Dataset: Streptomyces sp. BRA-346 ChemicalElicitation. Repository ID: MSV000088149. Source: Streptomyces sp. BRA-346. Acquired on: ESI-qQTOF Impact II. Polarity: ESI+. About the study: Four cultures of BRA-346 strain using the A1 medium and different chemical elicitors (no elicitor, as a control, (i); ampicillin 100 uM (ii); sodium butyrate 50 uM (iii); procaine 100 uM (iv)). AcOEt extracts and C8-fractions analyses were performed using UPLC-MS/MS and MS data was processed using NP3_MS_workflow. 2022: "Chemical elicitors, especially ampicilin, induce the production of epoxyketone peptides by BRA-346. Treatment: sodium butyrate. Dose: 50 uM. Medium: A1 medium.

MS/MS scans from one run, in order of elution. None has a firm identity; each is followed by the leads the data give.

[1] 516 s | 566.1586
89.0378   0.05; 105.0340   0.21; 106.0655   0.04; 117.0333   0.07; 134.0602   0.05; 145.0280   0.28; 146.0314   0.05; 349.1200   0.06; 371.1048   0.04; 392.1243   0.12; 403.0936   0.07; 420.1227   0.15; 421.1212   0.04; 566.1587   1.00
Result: By mass alone: 106.0655 C7H8N+, 89.0378 C7H5+. No confident formula. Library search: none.

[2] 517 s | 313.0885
91.0541   1.00 "C7H7+"; 92.0573   0.05; 105.0336   0.07 "C7H5O+"; 191.0849   0.43 "C15H11+"; 192.0911   0.08; 202.0774   0.09; 203.0844   0.07 "C16H11+"; 215.0849   0.07 "C17H11+ (loss of CH6O3S)"; 216.0932   0.05; 219.0800   0.28 "C16H11O+ (loss of C2H6O2S)"; 220.0877   0.29 "C16H12O+•"; 277.0675   0.08 "C18H13OS+ (loss of 2 H2O)"; 295.0781   0.78 "C18H15O2S+ (loss of H2O)"; 296.0808   0.11
Result: Likely formula C18H16O3S ([M+H]+, ion C18H17O3S+).

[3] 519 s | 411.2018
140.0504   0.01; 167.0601   0.41 "C11H7N2+"; 168.0632   0.03; 181.0760   0.02; 185.0707   0.69 "C11H9N2O+"; 186.0743   0.06; 195.0550   0.03; 213.0656   0.11 "C12H9N2O2+"; 248.1178   0.08 "C16H14N3+"; 266.1283   1.00 "C16H16N3O+"; 267.1315   0.17; 294.1230   0.40 "C17H16N3O2+"; 295.1265   0.05; 411.2031   0.05 "C22H27N4O4+ (precursor)"
Result: [M+H]+ of C22H26N4O4; probably CC(C)C(NC(=O)C(NC(=O)c1cc2c(cn1)[nH]c1ccccc12)C(C)C)C(=O)O or a near isomer. Likely class: Carboxylic acids and derivatives.
Candidates for C22H26N4O4 [M+H]+, with the chance of each: CC(C)C(NC(=O)C(NC(=O)c1cc2c(cn1)[nH]c1ccccc12)C(C)C)C(=O)O 74% | none of these 26%

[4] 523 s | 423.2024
167.0596   0.34 "C11H7N2+"; 168.0637   0.02; 185.0707   0.71 "C11H9N2O+"; 186.0738   0.05; 195.0552   0.04; 212.0818   0.02; 213.0663   0.17 "C12H9N2O2+"; 214.0671   0.01; 262.1342   0.02; 280.1438   1.00 "C17H18N3O+"; 281.1480   0.12; 308.1390   0.39 "C18H18N3O2+"; 309.1429   0.05
Result: Tentatively CC(C)CC(NC(=O)c1cc2c(cn1)[nH]c1ccccc12)C(=O)N1CCCC1C(=O)O or a related isomer (C23H26N4O4, [M+H]+). Likely class: Carboxylic acids and derivatives.
Candidates for C23H26N4O4 [M+H]+, with the chance of each: CC(C)CC(NC(=O)c1cc2c(cn1)[nH]c1ccccc12)C(=O)N1CCCC1C(=O)O 66% | CCC(C)C(NC(=O)c1cc2c(cn1)[nH]c1ccccc12)C(=O)N1CCCC1C(=O)O 6% | none of these 28%

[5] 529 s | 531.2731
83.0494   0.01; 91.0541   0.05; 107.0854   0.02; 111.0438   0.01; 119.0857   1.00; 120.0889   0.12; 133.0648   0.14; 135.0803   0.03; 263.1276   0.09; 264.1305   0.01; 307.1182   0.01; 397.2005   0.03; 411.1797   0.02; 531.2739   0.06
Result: By mass alone: 119.0857 C9H11+, 91.0541 C7H7+. Tentative formulas, best first: C25H43N2O8S+ (100% of fragment height). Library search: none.

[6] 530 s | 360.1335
103.0530   0.02; 104.0556   0.01; 140.0497   0.15 "C10H6N+"; 167.0597   1.00 "C11H7N2+"; 168.0638   0.09; 185.0706   0.75 "C11H9N2O+"; 186.0739   0.04; 187.0749   0.01; 195.0566   0.01; 213.0658   0.11 "C12H9N2O2+"; 314.1284   0.52 "C20H16N3O+ (loss of CH2O2)"; 315.1300   0.06; 360.1328   0.40 "C21H18N3O3+ (precursor)"
Result: Likely O=C(NC(Cc1ccccc1)C(=O)O)c1nccc2c1[nH]c1ccccc12 (C21H17N3O3, [M+H]+). Likely class: Carboxylic acids and derivatives.
Candidates for C21H17N3O3 [M+H]+, with the chance of each: O=C(NC(Cc1ccccc1)C(=O)O)c1nccc2c1[nH]c1ccccc12 73% | O=C(NC(Cc1ccccc1)C(=O)O)c1cc2c(cn1)[nH]c1ccccc12 6% | none of these 21%

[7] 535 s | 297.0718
55.0543   0.02; 83.0851   0.12 "C6H11+"; 90.0334   0.03; 106.0298   0.02; 106.9950   0.01; 134.0058   0.34 "C7H4NS+"; 135.0069   0.01; 152.0166   0.09 "C7H6NOS+"; 169.9722   0.02; 214.9938   1.00 "C7H7N2O2S2+ (loss of C6H10)"; 215.9819   0.05; 215.9948   0.06; 216.9905   0.05; 297.0735   0.02 "C13H17N2O2S2+ (precursor)"
Result: Tentatively N-cyclohexyl-1,3-benzothiazole-2-sulfonamide, O=S(=O)(NC1CCCCC1)c1nc2ccccc2s1 (C13H16N2O2S2, [M+H]+). Likely class: Benzothiazoles.
Candidates for C13H16N2O2S2 [M+H]+, with the chance of each: N-cyclohexyl-1,3-benzothiazole-2-sulfonamide, O=S(=O)(NC1CCCCC1)c1nc2ccccc2s1 57% | none of these 43%

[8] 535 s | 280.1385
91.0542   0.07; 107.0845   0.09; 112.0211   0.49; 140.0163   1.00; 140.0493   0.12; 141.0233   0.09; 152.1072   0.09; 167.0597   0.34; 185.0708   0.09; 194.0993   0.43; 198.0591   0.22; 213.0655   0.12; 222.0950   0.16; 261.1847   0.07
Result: By mass alone: 152.1072 C9H14NO+, 91.0542 C7H7+. No confident formula. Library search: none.

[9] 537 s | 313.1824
57.0703   0.03; 81.0704   0.04 "C6H9+"; 85.1017   0.05 "C6H13+"; 91.0541   1.00 "C7H7+"; 92.0571   0.03; 95.0853   0.03; 105.0696   0.08 "C8H9+"; 107.0490   0.06 "C7H7O+"; 147.0911   0.04; 159.0115   0.04 "C6H7O3S+"; 177.0217   0.04; 259.2141   0.05; 295.2250   0.05; 313.1828   0.21 "C17H29O3S+ (precursor)"
Result: [M+H]+ of C17H28O3S; probably 4-undecylbenzenesulfonic acid, CCCCCCCCCCCc1ccc(S(=O)(=O)O)cc1 or a near isomer. Likely class: Benzene and substituted derivatives.
Candidates for C17H28O3S [M+H]+, with the chance of each: 4-undecylbenzenesulfonic acid, CCCCCCCCCCCc1ccc(S(=O)(=O)O)cc1 73% | none of these 27%

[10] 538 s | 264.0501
43.0177   0.04 "C2H3O+"; 79.0204   0.08 "C2H7OS+"; 97.0646   0.84 "C6H9O+"; 98.0668   0.06; 123.0147   0.05; 135.0150   0.11; 136.0183   0.04; 149.1340   0.04; 166.9875   0.05; 167.9931   0.49 "C7H6NS2+ (loss of C6H8O)"; 180.0987   0.04; 222.0398   1.00 "C11H12NS2+ (loss of C2H2O)"; 223.0427   0.09; 264.0496   0.29 "C13H14NOS2+ (precursor)"
Result: Likely formula C13H13NOS2 ([M+H]+, ion C13H14NOS2+). Likely class: Benzothiazoles.

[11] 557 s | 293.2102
79.0527   0.05; 81.0695   0.06 "C6H9+"; 91.0527   0.08; 93.0696   0.08 "C7H9+"; 95.0865   0.06 "C7H11+"; 100.0759   0.06; 105.0450   0.07; 109.1015   0.07 "C8H13+"; 119.0866   0.05; 121.0648   0.15 "C8H9O+"; 151.1113   0.18 "C10H15O+"; 163.1132   0.06; 191.1428   0.08 "C13H19O+"; 293.2095   1.00 "C18H29O3+ (precursor)"
Result: Tentative composition C18H29O3+.

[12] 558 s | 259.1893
55.0543   0.04; 57.0694   0.02; 59.0497   0.01; 71.0857   0.02; 83.0494   0.11 "C5H7O+"; 84.0517   0.01; 101.0596   1.00 "C5H9O2+"; 102.0626   0.04; 111.0439   0.63 "C6H7O2+"; 112.0471   0.03; 129.0544   0.92 "C6H9O3+"; 130.0589   0.05; 147.0650   0.50 "C6H11O4+"; 148.0689   0.03
Result: [M+H]+ of C14H26O4; probably Mono(2-ethylhexyl) adipate, CCCCC(CC)COC(=O)CCCCC(=O)O or a near isomer. Likely class: Fatty Acyls.
Candidates for C14H26O4 [M+H]+, with the chance of each: Mono(2-ethylhexyl) adipate, CCCCC(CC)COC(=O)CCCCC(=O)O 40% | Diisobutyl adipate, CC(C)COC(=O)CCCCC(=O)OCC(C)C 4% | none of these 56%

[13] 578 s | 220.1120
91.0510   0.05; 92.0506   0.29; 115.0541   0.38 "C9H7+"; 128.0618   0.47 "C10H8+•"; 142.0666   0.11; 143.0730   0.32 "C10H9N+•"; 205.0891   0.05 "C15H11N+•"; 218.0948   0.06; 220.1110   1.00 "C16H14N+ (precursor)"
Result: Likely N-phenyl-2H-naphthalen-1-imine, C1=Cc2ccccc2C(=Nc2ccccc2)C1 (C16H13N, [M+H]+). Likely class: Naphthalenes.
Candidates for C16H13N [M+H]+, with the chance of each: N-phenyl-2H-naphthalen-1-imine, C1=Cc2ccccc2C(=Nc2ccccc2)C1 72% | N-phenyl-1H-naphthalen-2-imine, C1=Cc2ccccc2CC1=Nc1ccccc1 6% | none of these 22%

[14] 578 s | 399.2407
57.0709   0.11; 71.0857   0.06 "C5H11+"; 78.9670   0.20; 85.1016   0.08 "C6H13+"; 89.0597   0.47 "C4H9O2+"; 105.0346   0.12; 106.9981   0.22 "C2H3O5+"; 107.0696   0.11 "C4H11O3+"; 133.0850   0.22 "C6H13O3+"; 151.0969   1.00 "C6H15O4+"; 152.0989   0.07; 180.0455   0.06; 319.1208   0.05; 319.2855   0.18 "C18H39O4+ (loss of SO3)"
Result: Tentatively 2-[2-(2-dodecoxyethoxy)ethoxy]ethyl hydrogen sulfate, CCCCCCCCCCCCOCCOCCOCCOS(=O)(=O)O or a related isomer (C18H38O7S, [M+H]+). Likely class: Organic sulfuric acids and derivatives.
Candidates for C18H38O7S [M+H]+, with the chance of each: 2-[2-(2-dodecoxyethoxy)ethoxy]ethyl hydrogen sulfate, CCCCCCCCCCCCOCCOCCOCCOS(=O)(=O)O 57% | none of these 43%

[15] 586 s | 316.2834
70.0646   0.05 "C4H8N+"; 88.0755   0.49 "C4H10NO+"; 89.0810   0.02; 95.0853   0.02; 106.0860   1.00 "C4H12NO2+"; 107.0880   0.04; 255.2317   0.11 "C16H31O2+ (loss of C2H7NO)"; 256.2335   0.03; 298.2753   0.02; 316.2817   0.07 "C18H38NO3+ (precursor)"
Result: Likely formula C18H37NO3 ([M+H]+, ion C18H38NO3+). Likely class: Fatty Acyls.
Candidates for C18H37NO3 [M+H]+, with the chance of each: N,N-bis(2-hydroxyethyl)tetradecanamide, CCCCCCCCCCCCCC(=O)N(CCO)CCO 30% | none of these 70%

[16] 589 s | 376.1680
88.0206   0.34 "C3H6NS+"; 115.0324   1.00 "C4H7N2S+"; 116.0358   0.04; 129.0566   0.04; 143.0284   0.05; 152.0514   0.04; 197.1097   0.14 "C10H17N2S+"; 198.1152   0.06; 225.1033   0.05 "C14H13N2O+"
Result: Tentative composition C19H26N3O3S+.

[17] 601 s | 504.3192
57.0711   0.03; 85.1009   0.07 "C6H13+"; 89.0599   0.22 "C4H9O2+"; 133.0868   0.16 "C6H13O3+"; 177.1113   0.04; 239.1515   0.06; 407.3345   1.00 "C22H47O6+ (loss of H3NO3S)"; 408.3394   0.16; 409.3384   0.03; 424.3632   0.11; 425.3640   0.04
Result: [M+NH4]+ of C22H46O9S; probably C12-alkyl-5-ethoxy-sulfate, CCCCCCCCCCCCOCCOCCOCCOCCOCCOS(=O)(=O)O or a near isomer. Likely class: Organic sulfuric acids and derivatives.
Candidates for C22H46O9S [M+NH4]+, with the chance of each: C12-alkyl-5-ethoxy-sulfate, CCCCCCCCCCCCOCCOCCOCCOCCOCCOS(=O)(=O)O 71% | none of these 29%

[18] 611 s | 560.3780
71.0851   0.08 "C5H11+"; 85.1004   0.09 "C6H13+"; 87.0438   0.29 "C4H7O2+"; 89.0585   0.15; 103.0386   1.00 "C4H7O3+"; 121.0644   0.27 "C8H9O+"; 131.0691   0.17; 135.0807   0.15 "C9H11O+"; 147.0645   0.09 "C6H11O4+"; 175.0970   0.17 "C8H15O4+"; 247.2054   0.15 "C17H27O+"; 417.2101   0.23 "C20H33O9+"; 543.3553   0.09 "C29H51O9+ (loss of NH3)"; 560.3772   0.52 "C29H54NO9+ (precursor)"
Result: Tentatively CCCCCCCCCc1ccc(OCCOCCOCCOCCOCCOCCOCC(=O)O)cc1 or a related isomer (C29H50O9, [M+NH4]+).
Candidates for C29H50O9 [M+NH4]+, with the chance of each: CCCCCCCCCc1ccc(OCCOCCOCCOCCOCCOCCOCC(=O)O)cc1 36% | CCC(C)CCC(CC)c1ccc(OCCOCCOCCOCCOCCOCCOCC(=O)O)cc1 8% | none of these 56%

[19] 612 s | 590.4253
71.0851   0.07 "C5H11+"; 85.1009   0.09 "C6H13+"; 87.0432   0.06 "C4H7O2+"; 89.0596   0.53; 121.0648   0.19 "C8H9O+"; 133.0857   0.36; 177.1109   0.10; 221.1377   0.05; 247.2043   0.27 "C17H27O+"; 291.2316   0.11 "C19H31O2+"; 512.4137   0.20; 573.4000   0.46 "C31H57O9+ (loss of NH3)"; 574.4002   0.14; 590.4246   1.00 "C31H60NO9+ (precursor)"
Result: Tentatively CCCCCCCCCc1ccc(OCCOCCOCCOCCOCCOCCOCCOCCO)cc1 or a related isomer (C31H56O9, [M+NH4]+). Likely class: Phenol ethers.
Candidates for C31H56O9 [M+NH4]+, with the chance of each: CCCCCCCCCc1ccc(OCCOCCOCCOCCOCCOCCOCCOCCO)cc1 42% | CCCCCCC(C)(C)c1ccc(OCCOCCOCCOCCOCCOCCOCCOCCO)cc1 7% | CCC(C)CCC(CC)c1ccc(OCCOCCOCCOCCOCCOCCOCCOCCO)cc1 3% | none of these 48%

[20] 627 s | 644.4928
45.0333   0.06 "C2H5O+"; 57.0691   0.06 "C4H9+"; 71.0852   0.09 "C5H11+"; 85.1006   0.14 "C6H13+"; 87.0434   0.05 "C4H7O2+"; 89.0594   0.84 "C4H9O2+"; 90.0630   0.04; 107.0706   0.05 "C4H11O3+"; 133.0854   0.41 "C6H13O3+"; 177.1119   0.13 "C8H17O4+"; 257.2484   0.06 "C16H33O2+"; 627.4692   0.08 "C32H67O11+ (loss of NH3)"; 628.4659   0.06 "C31H66NO11+ (loss of CH4)"; 644.4916   1.00 "C32H70NO11+ (precursor)"
Result: Tentatively CCCCCCCCCCCCOCCOCCOCCOCCOCCOCCOCCOCCOCCOCCO or a related isomer (C32H66O11, [M+NH4]+). Likely class: Organooxygen compounds.
Candidates for C32H66O11 [M+NH4]+, with the chance of each: CCCCCCCCCCCCOCCOCCOCCOCCOCCOCCOCCOCCOCCOCCO 65% | CC(C)CC(C)CC(CC(C)C)OCCOCCOCCOCCOCCOCCOCCOCCOCCOCCO 3% | none of these 32%

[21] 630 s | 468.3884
45.0330   0.05 "C2H5O+"; 57.0696   0.06 "C4H9+"; 71.0854   0.06 "C5H11+"; 85.1010   0.05 "C6H13+"; 89.0597   0.66; 133.0855   0.66; 169.1954   0.07 "C12H25+"; 177.1118   0.38; 257.2457   0.17; 283.1740   0.43 "C12H27O7+"; 301.2749   0.05; 451.3616   1.00 "C24H51O7+ (loss of NH3)"; 452.3645   0.20; 468.3886   0.06 "C24H54NO7+ (precursor)"
Result: Tentatively Hexaethylene glycol monododecyl ether, CCCCCCCCCCCCOCCOCCOCCOCCOCCOCCO or a related isomer (C24H50O7, [M+NH4]+). Likely class: Organooxygen compounds.
Candidates for C24H50O7 [M+NH4]+, with the chance of each: Hexaethylene glycol monododecyl ether, CCCCCCCCCCCCOCCOCCOCCOCCOCCOCCO 70% | none of these 30%

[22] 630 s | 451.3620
45.0336   0.08 "C2H5O+"; 57.0697   0.08 "C4H9+"; 71.0845   0.07 "C5H11+"; 85.1006   0.09 "C6H13+"; 89.0593   0.97; 107.0696   0.04 "C4H11O3+"; 133.0853   1.00; 134.0885   0.06; 169.1932   0.06; 177.1115   0.32; 213.2188   0.05; 257.2444   0.10; 283.1742   0.25 "C12H27O7+"; 451.3648   0.05 "C24H51O7+ (precursor)"
Result: Tentatively Hexaethylene glycol monododecyl ether, CCCCCCCCCCCCOCCOCCOCCOCCOCCOCCO or a related isomer (C24H50O7, [M+H]+). Likely class: Organooxygen compounds.
Candidates for C24H50O7 [M+H]+, with the chance of each: Hexaethylene glycol monododecyl ether, CCCCCCCCCCCCOCCOCCOCCOCCOCCOCCO 55% | none of these 45%

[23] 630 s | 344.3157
70.0652   0.03; 88.0755   0.40 "C4H10NO+"; 89.0786   0.01; 106.0859   1.00 "C4H12NO2+"; 107.0892   0.02; 283.2614   0.11 "C18H35O2+ (loss of C2H7NO)"; 284.2672   0.01; 326.3040   0.01; 344.3148   0.15 "C20H42NO3+ (precursor)"
Result: [M+H]+ of C20H41NO3; probably N,N-bis(2-hydroxyethyl)hexadecanamide, CCCCCCCCCCCCCCCC(=O)N(CCO)CCO or a near isomer. Likely class: Fatty Acyls.
Candidates for C20H41NO3 [M+H]+, with the chance of each: N,N-bis(2-hydroxyethyl)hexadecanamide, CCCCCCCCCCCCCCCC(=O)N(CCO)CCO 78% | none of these 22%

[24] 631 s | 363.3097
45.0330   0.11 "C2H5O+"; 57.0697   0.10 "C4H9+"; 71.0851   0.07 "C5H11+"; 85.1012   0.15 "C6H13+"; 89.0594   1.00; 107.0695   0.16 "C4H11O3+"; 111.1169   0.03; 133.0855   0.61; 134.0879   0.03; 151.0954   0.12; 169.1953   0.04 "C12H25+"; 177.1124   0.08; 195.1217   0.37 "C8H19O5+"; 363.3097   0.03 "C20H43O5+ (precursor)"
Result: [M+H]+ of C20H42O5; probably 3,6,9,12-Tetraoxatetracosan-1-ol, CCCCCCCCCCCCOCCOCCOCCOCCO or a near isomer. Likely class: Organooxygen compounds.
Candidates for C20H42O5 [M+H]+, with the chance of each: 3,6,9,12-Tetraoxatetracosan-1-ol, CCCCCCCCCCCCOCCOCCOCCOCCO 87% | none of these 13%

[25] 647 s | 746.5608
45.0328   0.04; 57.0695   0.04 "C4H9+"; 71.0842   0.05; 85.1007   0.12 "C6H13+"; 87.0439   0.11 "C4H7O2+"; 89.0593   1.00 "C4H9O2+"; 99.1170   0.07 "C7H15+"; 107.0688   0.03; 117.0914   0.03; 127.1471   0.06; 133.0855   0.51 "C6H13O3+"; 134.0893   0.03; 177.1111   0.10 "C8H17O4+"; 746.5607   0.13 "C37H80NO13+ (precursor)"
Result: Tentatively CCCCCCCCCCCCCOCCOCCOCCOCCOCCOCCOCCOCCOCCOCCOCCOCCO or a related isomer (C37H76O13, [M+NH4]+).
Candidates for C37H76O13 [M+NH4]+, with the chance of each: CCCCCCCCCCCCCOCCOCCOCCOCCOCCOCCOCCOCCOCCOCCOCCOCCO 37% | CC(C)CCCCCCCCCCOCCOCCOCCOCCOCCOCCOCCOCCOCCOCCOCCOCCO 4% | none of these 59%

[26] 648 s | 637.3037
83.0488   0.07 "C5H7O+"; 147.1160   0.25 "C11H15+"; 239.0461   0.07 "C11H12O4P+"; 337.0226   0.95 "C11H15O8P2+"; 338.0259   0.07; 393.0849   0.56 "C15H23O8P2+"; 394.0879   0.07; 469.1153   0.04 "C21H27O8P2+"; 525.1786   0.10 "C25H35O8P2+"; 526.1857   0.03; 581.2417   0.20 "C29H43O8P2+ (loss of C4H8)"; 582.2447   0.03; 635.4106   0.04; 637.3029   1.00 "C33H51O8P2+ (precursor)"
Result: Likely formula C33H50O8P2 ([M+H]+, ion C33H51O8P2+). A better scan would help confirm this.
Candidates for C33H50O8P2 [M+H]+, with the chance of each: CC(C)(C)c1ccc(OP2(=O)OCC3(CO2)COP(=O)(Oc2ccc(C(C)(C)C)cc2C(C)(C)C)OC3)c(C(C)(C)C)c1 35% | none of these 65%

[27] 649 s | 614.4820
45.0338   0.02 "C2H5O+"; 71.0858   0.02 "C5H11+"; 85.1010   0.04 "C6H13+"; 89.0595   0.41 "C4H9O2+"; 117.0904   0.02 "C6H13O2+"; 133.0859   0.20 "C6H13O3+"; 177.1117   0.10 "C8H17O4+"; 221.1387   0.02 "C10H21O5+"; 271.2617   0.05 "C17H35O2+"; 315.2864   0.03; 415.2533   0.04 "C18H39O10+"; 597.4553   0.34 "C31H65O10+ (loss of NH3)"; 598.4581   0.08; 614.4818   1.00 "C31H68NO10+ (precursor)"
Result: Tentatively CCCCCCCCCCCCCOCCOCCOCCOCCOCCOCCOCCOCCOCCO or a related isomer (C31H64O10, [M+NH4]+). Likely class: Organooxygen compounds.
Candidates for C31H64O10 [M+NH4]+, with the chance of each: CCCCCCCCCCCCCOCCOCCOCCOCCOCCOCCOCCOCCOCCO 37% | CC(C)CCCCCCCCCCOCCOCCOCCOCCOCCOCCOCCOCCOCCO 6% | CCCCCCCCCCC(C)COCCOCCOCCOCCOCCOCCOCCOCCOCCO 4% | none of these 53%

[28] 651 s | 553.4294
45.0341   0.08 "C2H5O+"; 71.0854   0.10 "C5H11+"; 85.1009   0.07 "C6H13+"; 89.0593   1.00 "C4H9O2+"; 117.0917   0.08 "C6H13O2+"; 133.0853   0.80 "C6H13O3+"; 134.0889   0.06; 177.1116   0.41 "C8H17O4+"; 183.2098   0.11 "C13H27+"; 271.2628   0.16 "C17H35O2+"; 283.1767   0.07; 315.2864   0.06; 371.2243   0.18; 553.4311   0.10 "C29H61O9+ (precursor)"
Result: Likely formula C29H60O9 ([M+H]+, ion C29H61O9+).
Candidates for C29H60O9 [M+H]+, with the chance of each: CCCCCCCCCCCC(C)OCCOCCOCCOCCOCCOCCOCCOCCO 14% | CCCCCCCCCCCCCOCCOCCOCCOCCOCCOCCOCCOCCO 11% | none of these 75%

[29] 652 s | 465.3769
45.0331   0.08 "C2H5O+"; 71.0849   0.08 "C5H11+"; 85.1012   0.16 "C6H13+"; 89.0595   1.00; 90.0621   0.05; 107.0705   0.14 "C4H11O3+"; 111.1178   0.04; 133.0856   0.83; 177.1120   0.31; 183.2087   0.12; 195.1214   0.07; 271.2639   0.06 "C17H35O2+"; 283.1727   0.33; 465.3801   0.04 "C25H53O7+ (precursor)"
Result: Tentatively CCCCCCCCCCCCCOCCOCCOCCOCCOCCOCCO or a related isomer (C25H52O7, [M+H]+). Likely class: Organooxygen compounds.
Candidates for C25H52O7 [M+H]+, with the chance of each: CCCCCCCCCCCCCOCCOCCOCCOCCOCCOCCO 42% | CC(C)CCCCCCCCCCOCCOCCOCCOCCOCCOCCO 5% | none of these 53%
